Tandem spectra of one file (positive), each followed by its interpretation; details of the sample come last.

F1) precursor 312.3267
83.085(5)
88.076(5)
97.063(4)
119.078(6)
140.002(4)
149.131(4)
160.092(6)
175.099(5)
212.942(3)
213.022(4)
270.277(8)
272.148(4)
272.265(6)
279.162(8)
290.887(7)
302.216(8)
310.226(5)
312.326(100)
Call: Best ion formula, uncertain: C20H42NO+. A better scan would help confirm this. RT = 661 s

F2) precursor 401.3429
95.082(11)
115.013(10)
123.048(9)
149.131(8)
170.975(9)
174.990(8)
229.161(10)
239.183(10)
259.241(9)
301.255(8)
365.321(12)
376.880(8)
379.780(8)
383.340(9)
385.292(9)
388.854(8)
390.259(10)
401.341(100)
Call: Best ion formula, uncertain: C27H45O2+. RT = 663 s

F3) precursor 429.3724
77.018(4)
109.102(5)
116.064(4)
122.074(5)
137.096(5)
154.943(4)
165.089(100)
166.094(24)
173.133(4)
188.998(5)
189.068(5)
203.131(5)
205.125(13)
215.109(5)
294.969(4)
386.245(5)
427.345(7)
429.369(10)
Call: Composition C29H49O2+; not identified further. A better scan would help confirm this. RT = 665 s.
Annotated peaks: m/z 429.369 C29H49O2+ precursor | m/z 173.133 C13H17+ | m/z 165.089 C10H13O2+ | m/z 137.096 C9H13O+ | m/z 109.102 C8H13+

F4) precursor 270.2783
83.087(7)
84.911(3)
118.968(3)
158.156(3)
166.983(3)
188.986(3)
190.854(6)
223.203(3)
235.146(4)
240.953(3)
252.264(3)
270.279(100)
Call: Best ion formula, uncertain: C17H36NO+. RT = 667 s

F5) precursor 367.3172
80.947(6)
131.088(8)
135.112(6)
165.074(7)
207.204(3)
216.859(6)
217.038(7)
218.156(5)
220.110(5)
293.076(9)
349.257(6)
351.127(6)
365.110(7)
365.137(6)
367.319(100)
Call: Best ion formula, uncertain: C21H44NaO3+. A better scan would help confirm this. RT = 667 s

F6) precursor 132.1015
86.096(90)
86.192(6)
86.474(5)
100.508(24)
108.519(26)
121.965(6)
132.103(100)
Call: Ion C6H14NO2+, likely [M+H]+ of C6H13NO2; structure open. Class: Carboxylic acids and derivatives. RT = 673 s.
Annotated peaks: m/z 132.103 C6H14NO2+ precursor | m/z 86.096 C5H12N+
Possible structures for C6H13NO2 [M+H]+ (probability): Isoleucine, CCC(C)C(N)C(=O)O 0.16 | Leucine, CC(C)CC(N)C(=O)O 0.05 | something else 0.79

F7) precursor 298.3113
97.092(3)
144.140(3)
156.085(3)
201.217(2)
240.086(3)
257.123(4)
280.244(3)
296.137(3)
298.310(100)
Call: Composition C19H40NO+; not identified further. A better scan would help confirm this. RT = 677 s

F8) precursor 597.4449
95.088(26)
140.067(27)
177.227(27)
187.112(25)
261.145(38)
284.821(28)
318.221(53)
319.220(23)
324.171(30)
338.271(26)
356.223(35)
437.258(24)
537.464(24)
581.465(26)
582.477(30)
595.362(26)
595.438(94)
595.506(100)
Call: Best ion formula, uncertain: C36H62NaO5+. This ion alone may not settle the call. RT = 677 s

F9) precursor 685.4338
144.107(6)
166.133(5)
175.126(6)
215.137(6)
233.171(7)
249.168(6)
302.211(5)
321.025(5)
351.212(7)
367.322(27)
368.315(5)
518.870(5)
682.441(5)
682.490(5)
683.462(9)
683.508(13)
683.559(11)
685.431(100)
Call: Composition C42H63NaO4P+; not identified further. This ion alone may not settle the call. RT = 678 s

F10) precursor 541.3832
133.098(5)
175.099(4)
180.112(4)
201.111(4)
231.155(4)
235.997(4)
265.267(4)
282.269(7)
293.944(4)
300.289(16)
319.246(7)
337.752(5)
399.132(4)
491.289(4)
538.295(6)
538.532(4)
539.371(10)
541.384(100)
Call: Best ion formula, uncertain: C32H54NaO5+. This ion alone may not settle the call. RT = 679 s

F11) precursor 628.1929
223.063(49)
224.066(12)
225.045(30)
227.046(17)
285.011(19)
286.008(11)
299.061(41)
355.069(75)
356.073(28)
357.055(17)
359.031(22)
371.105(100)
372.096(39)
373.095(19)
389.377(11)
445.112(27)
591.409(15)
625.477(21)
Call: Best ion formula, uncertain: C27H34NO16+. A better scan would help confirm this. RT = 681 s.
Annotated peaks: m/z 445.112 C22H21O10+ | m/z 372.096 C15H18NO10+ | m/z 299.061 C9H15O11+ | m/z 285.011 C7H9O12+

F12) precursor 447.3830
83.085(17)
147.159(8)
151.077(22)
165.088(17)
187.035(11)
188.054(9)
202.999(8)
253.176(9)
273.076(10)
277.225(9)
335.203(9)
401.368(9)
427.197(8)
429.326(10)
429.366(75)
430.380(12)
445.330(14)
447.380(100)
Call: Best ion formula, uncertain: C29H51O3+. RT = 684 s

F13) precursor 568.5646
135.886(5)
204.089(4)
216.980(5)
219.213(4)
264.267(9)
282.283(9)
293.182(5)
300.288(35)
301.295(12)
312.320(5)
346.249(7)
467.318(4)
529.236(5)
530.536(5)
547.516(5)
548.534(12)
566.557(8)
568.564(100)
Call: Best ion formula, uncertain: C36H74NO3+. RT = 686 s

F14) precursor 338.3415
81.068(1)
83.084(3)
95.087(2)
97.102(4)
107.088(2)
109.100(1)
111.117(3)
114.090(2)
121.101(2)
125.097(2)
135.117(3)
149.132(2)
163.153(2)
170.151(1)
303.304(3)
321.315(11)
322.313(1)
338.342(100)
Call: Tentatively the lipid FA 22:1 amide (C22H43NO, [M+H]+). RT = 687 s.
Annotated peaks: m/z 338.342 C22H44NO+ precursor | m/z 322.313 C21H40NO+ | m/z 321.315 C22H41O+ | m/z 303.304 C22H39+ | m/z 149.132 C11H17+ | m/z 135.117 C10H15+ | m/z 125.097 C8H13O+ | m/z 121.101 C9H13+ | m/z 114.090 C6H12NO+ | m/z 111.117 C8H15+ | m/z 109.100 C8H13+ | m/z 97.102 C7H13+ | m/z 95.087 C7H11+ | m/z 83.084 C6H11+ | m/z 81.068 C6H9+

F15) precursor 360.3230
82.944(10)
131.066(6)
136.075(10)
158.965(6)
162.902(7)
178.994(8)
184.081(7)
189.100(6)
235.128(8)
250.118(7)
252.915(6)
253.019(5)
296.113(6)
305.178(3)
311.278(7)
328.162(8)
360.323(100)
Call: Best ion formula, uncertain: C22H43NNaO+. This ion alone may not settle the call. RT = 691 s

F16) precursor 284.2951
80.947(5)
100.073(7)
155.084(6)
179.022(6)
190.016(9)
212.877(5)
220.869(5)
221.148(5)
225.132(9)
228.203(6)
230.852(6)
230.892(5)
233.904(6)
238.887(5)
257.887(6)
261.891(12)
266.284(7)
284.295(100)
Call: Best ion formula, uncertain: C18H38NO+. RT = 692 s

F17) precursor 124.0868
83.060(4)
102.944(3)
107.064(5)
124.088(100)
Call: Composition C6H10N3+; not identified further. RT = 695 s

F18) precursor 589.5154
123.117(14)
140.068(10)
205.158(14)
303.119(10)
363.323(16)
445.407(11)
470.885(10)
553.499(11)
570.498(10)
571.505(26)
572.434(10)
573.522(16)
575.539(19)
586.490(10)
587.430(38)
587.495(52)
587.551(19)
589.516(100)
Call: Best ion formula, uncertain: C38H69O4+. A better scan would help confirm this. RT = 700 s

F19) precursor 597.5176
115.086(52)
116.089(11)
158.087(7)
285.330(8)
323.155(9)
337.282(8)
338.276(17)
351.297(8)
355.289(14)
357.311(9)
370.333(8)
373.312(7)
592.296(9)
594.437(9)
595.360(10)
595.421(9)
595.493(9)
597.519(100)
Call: Composition C35H69N2O5+; not identified further. A better scan would help confirm this. RT = 701 s

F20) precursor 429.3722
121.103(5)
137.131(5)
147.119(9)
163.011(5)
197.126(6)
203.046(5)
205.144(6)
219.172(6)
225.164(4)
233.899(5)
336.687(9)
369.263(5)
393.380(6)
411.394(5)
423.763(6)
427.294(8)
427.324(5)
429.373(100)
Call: Best ion formula, uncertain: C29H49O2+. A better scan would help confirm this. RT = 703 s

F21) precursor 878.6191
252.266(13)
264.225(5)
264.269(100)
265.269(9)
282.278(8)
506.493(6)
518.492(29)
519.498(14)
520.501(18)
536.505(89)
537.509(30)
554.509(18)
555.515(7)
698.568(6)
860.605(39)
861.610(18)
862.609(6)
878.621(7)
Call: Tentatively the lipid Hex2Cer 34:1;O3 (C46H87NO14, [M+H]+). RT = 706 s.
Annotated peaks: m/z 878.621 C46H88NO14+ precursor | m/z 860.605 C46H86NO13+ | m/z 698.568 C44H76NO5+ | m/z 554.509 C34H68NO4+ | m/z 536.505 C34H66NO3+ | m/z 518.492 C34H64NO2+ | m/z 506.493 C33H64NO2+ | m/z 282.278 C18H36NO+ | m/z 264.269 C18H34N+ | m/z 252.266 C17H34N+

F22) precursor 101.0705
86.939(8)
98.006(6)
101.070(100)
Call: Best ion formula, uncertain: C4H9N2O+. RT = 707 s

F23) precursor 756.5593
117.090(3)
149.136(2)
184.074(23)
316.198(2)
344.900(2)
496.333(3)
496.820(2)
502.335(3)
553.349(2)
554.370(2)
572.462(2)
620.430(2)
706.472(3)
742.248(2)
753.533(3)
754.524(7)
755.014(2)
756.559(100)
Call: Ion C42H79NO8P+, likely [M+H]+ of C42H78NO8P; structure open. Class: Glycerophospholipids. A better scan would help confirm this. RT = 709 s.
Annotated peaks: m/z 756.559 C42H79NO8P+ precursor | m/z 620.430 C32H63NO8P+ | m/z 572.462 C36H62NO4+ | m/z 117.090 C6H13O2+

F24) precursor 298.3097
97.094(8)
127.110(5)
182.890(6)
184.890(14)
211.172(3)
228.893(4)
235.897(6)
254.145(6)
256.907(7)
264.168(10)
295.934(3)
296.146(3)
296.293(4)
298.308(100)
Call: Best ion formula, uncertain: C19H40NO+. RT = 710 s

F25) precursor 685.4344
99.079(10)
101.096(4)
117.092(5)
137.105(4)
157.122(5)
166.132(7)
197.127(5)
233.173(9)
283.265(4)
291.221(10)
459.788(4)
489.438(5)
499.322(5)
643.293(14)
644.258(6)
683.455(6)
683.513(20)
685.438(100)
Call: Composition C42H63NaO4P+; not identified further. This ion alone may not settle the call. RT = 712 s

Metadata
Organism or sample type: Mus musculus
Instrument: maXis
Preparation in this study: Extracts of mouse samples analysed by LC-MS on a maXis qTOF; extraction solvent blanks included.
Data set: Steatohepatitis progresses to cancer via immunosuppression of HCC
Tags: HCC, NAFLD, NASH
MassIVE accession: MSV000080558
